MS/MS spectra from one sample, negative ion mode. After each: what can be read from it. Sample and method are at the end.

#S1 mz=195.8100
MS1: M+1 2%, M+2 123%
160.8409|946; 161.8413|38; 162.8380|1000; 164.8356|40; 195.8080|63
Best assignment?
Likely inorganic or metal-containing ion. Eluted at 728 s. Collision energy 13.2.

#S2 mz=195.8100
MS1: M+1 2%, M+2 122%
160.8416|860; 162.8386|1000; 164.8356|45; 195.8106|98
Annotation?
Likely inorganic or metal-containing ion. Eluted at 779 s. Collision energy 13.2.

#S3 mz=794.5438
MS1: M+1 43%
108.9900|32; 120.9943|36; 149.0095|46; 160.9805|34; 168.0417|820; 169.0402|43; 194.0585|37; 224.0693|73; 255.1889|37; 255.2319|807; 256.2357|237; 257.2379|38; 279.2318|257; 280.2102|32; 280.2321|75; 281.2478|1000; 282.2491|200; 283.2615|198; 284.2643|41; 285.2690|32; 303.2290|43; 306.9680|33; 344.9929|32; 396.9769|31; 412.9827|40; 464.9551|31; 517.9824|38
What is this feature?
Ion formula probably C42H82ClNO8P-. Eluted at 697 s. Collision energy 61.1.
Peaks:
m/z 303.2290 C20H31O2-
m/z 283.2615 C18H35O2-
m/z 281.2478 C18H33O2-
m/z 279.2318 C18H31O2-
m/z 255.2319 C16H31O2-
m/z 224.0693 C14H10NO2-

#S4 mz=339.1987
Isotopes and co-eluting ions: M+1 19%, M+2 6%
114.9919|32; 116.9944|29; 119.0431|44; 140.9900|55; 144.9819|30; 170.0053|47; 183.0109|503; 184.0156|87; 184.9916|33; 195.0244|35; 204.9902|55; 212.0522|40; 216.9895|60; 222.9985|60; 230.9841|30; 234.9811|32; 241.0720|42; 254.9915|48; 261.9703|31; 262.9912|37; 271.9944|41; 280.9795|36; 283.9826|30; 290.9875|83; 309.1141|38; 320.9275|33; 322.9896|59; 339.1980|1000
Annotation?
Ion formula probably C19H31O3S-. Eluted at 722 s. Collision energy 25.
Ranked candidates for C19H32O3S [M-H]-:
4-tridecylbenzenesulfonic acid, CCCCCCCCCCCCCc1ccc(S(=O)(=O)O)cc1 (21%)
not listed (79%)
Peaks:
m/z 339.1980 precursor
m/z 183.0109 C8H7O3S-

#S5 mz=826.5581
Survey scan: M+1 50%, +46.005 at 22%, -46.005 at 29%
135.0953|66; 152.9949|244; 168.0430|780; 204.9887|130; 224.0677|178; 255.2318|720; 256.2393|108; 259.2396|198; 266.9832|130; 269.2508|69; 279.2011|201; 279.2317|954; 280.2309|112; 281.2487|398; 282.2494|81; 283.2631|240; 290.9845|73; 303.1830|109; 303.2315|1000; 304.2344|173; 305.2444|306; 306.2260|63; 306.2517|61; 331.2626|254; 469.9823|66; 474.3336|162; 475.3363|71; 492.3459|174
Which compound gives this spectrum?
Ion formula probably C45H81NO10P-. Likely class: Glycerophospholipids. Eluted at 678 s. Collision energy 64.
Peaks:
m/z 474.3336 C25H49NO5P-
m/z 331.2626 C22H35O2-
m/z 306.2260 C15H32NO5-
m/z 305.2444 C20H33O2-
m/z 303.2315 C20H31O2-
m/z 303.1830 C18H25NO3-•
m/z 283.2631 C18H35O2-
m/z 279.2317 C18H31O2-
m/z 259.2396 C19H31-
m/z 255.2318 C16H31O2-
m/z 224.0677 C7H15NO5P-
m/z 204.9887 C6H6O6P-
m/z 152.9949 C3H6O5P-

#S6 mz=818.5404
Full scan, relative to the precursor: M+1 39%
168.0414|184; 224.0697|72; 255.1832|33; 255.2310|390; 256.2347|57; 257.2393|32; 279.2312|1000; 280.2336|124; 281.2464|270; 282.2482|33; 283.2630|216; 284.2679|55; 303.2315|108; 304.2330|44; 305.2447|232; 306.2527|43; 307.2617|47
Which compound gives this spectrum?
Ion formula probably C44H82ClNO8P-. Eluted at 667 s. Collision energy 63.
Peaks:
m/z 307.2617 C20H35O2-
m/z 305.2447 C20H33O2-
m/z 303.2315 C20H31O2-
m/z 283.2630 C18H35O2-
m/z 281.2464 C18H33O2-
m/z 279.2312 C18H31O2-
m/z 255.2310 C16H31O2-
m/z 224.0697 C14H10NO2-

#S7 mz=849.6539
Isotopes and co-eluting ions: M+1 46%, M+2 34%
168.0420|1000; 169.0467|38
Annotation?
A weak lead: SM 42:1;O2, C47H95N2O6P, [M+Cl]-. Eluted at 725 s. Collision energy 66.

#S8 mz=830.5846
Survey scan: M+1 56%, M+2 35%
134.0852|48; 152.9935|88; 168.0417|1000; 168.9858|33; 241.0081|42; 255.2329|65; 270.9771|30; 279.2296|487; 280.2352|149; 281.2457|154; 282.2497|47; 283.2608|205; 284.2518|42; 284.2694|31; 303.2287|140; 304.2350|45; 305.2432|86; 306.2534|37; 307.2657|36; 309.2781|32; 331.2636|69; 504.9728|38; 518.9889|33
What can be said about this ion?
Likely the lipid PC 36:2 (C44H84NO8P, [M+HCOO]-). Eluted at 693 s. Collision energy 64.
Peaks:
m/z 303.2287 C20H31O2-
m/z 283.2608 C18H35O2-
m/z 281.2457 C18H33O2-
m/z 279.2296 C18H31O2-
m/z 168.0417 C4H11NO4P-

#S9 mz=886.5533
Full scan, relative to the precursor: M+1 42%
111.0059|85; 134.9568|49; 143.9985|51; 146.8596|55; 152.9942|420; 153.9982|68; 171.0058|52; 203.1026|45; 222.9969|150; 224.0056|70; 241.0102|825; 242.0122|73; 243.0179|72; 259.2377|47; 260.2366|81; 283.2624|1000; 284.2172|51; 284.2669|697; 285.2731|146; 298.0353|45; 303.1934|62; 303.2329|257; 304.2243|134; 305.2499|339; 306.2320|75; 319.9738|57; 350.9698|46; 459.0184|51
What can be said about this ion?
Likely the lipid PS 44:8 (C50H82NO10P, [M-H]-). Eluted at 692 s. Collision energy 68.
Peaks:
m/z 304.2243 C19H30NO2-
m/z 303.1934 C19H27O3-
m/z 283.2624 C18H35O2-
m/z 260.2366 C18H30N-
m/z 241.0102 C6H10O8P-
m/z 171.0058 C3H8O6P-
m/z 152.9942 C3H6O5P-

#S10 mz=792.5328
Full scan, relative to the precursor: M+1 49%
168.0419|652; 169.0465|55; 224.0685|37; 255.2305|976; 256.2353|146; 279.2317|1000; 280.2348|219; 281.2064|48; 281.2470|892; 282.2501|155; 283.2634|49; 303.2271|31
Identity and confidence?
Ion formula probably C41H79NO11P-. The call may need more than this one scan. Eluted at 687 s. Collision energy 61.
Peaks:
m/z 283.2634 C18H35O2-
m/z 281.2470 C18H33O2-
m/z 279.2317 C18H31O2-
m/z 255.2305 C16H31O2-
m/z 168.0419 C4H11NO4P-

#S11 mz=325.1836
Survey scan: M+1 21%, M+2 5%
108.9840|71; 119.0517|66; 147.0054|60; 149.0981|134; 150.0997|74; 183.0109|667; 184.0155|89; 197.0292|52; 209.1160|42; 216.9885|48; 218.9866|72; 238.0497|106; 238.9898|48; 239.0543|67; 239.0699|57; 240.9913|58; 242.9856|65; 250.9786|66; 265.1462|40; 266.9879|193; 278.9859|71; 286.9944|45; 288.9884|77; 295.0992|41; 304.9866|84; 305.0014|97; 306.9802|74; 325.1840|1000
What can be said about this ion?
Tentative formulas, best first: C18H29O3S- 0.10. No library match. Eluted at 759 s. Collision energy 24.

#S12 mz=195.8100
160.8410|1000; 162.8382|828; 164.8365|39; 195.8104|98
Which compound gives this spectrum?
Likely inorganic or metal-containing ion. Eluted at 708 s. Collision energy 13.2.

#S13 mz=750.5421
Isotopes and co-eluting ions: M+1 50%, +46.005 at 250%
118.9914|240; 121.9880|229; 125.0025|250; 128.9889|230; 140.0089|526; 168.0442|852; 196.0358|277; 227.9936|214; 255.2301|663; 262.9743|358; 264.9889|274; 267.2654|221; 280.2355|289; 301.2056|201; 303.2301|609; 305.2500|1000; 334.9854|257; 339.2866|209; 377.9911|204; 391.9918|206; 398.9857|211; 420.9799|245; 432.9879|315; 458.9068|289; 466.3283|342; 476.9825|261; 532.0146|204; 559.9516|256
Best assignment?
Ion formula probably C43H77NO7P-. This scan alone may not settle the call. Eluted at 674 s. Collision energy 58.

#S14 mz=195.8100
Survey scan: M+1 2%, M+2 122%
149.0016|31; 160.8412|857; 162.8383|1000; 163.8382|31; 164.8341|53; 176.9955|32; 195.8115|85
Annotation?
Likely inorganic or metal-containing ion. Eluted at 802 s. Collision energy 13.2.

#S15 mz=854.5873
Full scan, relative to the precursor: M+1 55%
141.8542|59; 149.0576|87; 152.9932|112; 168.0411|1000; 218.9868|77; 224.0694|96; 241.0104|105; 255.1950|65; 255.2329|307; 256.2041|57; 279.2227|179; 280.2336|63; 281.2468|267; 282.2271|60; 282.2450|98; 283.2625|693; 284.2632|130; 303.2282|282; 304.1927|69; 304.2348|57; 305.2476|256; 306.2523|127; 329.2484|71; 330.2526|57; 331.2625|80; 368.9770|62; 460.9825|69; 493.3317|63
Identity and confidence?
A weak lead: PC 38:4, C46H84NO8P, [M+HCOO]-. Eluted at 684 s. Collision energy 65.9.
Peaks:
m/z 331.2625 C22H35O2-
m/z 305.2476 C20H33O2-
m/z 283.2625 C18H35O2-
m/z 281.2468 C18H33O2-
m/z 256.2041 C18H26N-
m/z 255.1950 C15H27O3-
m/z 241.0104 C6H10O8P-
m/z 224.0694 C14H10NO2-
m/z 168.0411 C4H11NO4P-

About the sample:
Source: Homo sapiens
Mass spectrometer: Agilent 6550 QTOF
Study design: Case-control metabolomics of follicular fluid from women undergoing IVF, comparing women with unexplained infertility to controls whose male partners had abnormal semen parameters. Samples were analysed by HILIC and reversed-phase LC-MS/MS in positive and negative modes.
Clinical group: unexplained infertility
Material: follicular fluid
Method: RPLC negative mode
Run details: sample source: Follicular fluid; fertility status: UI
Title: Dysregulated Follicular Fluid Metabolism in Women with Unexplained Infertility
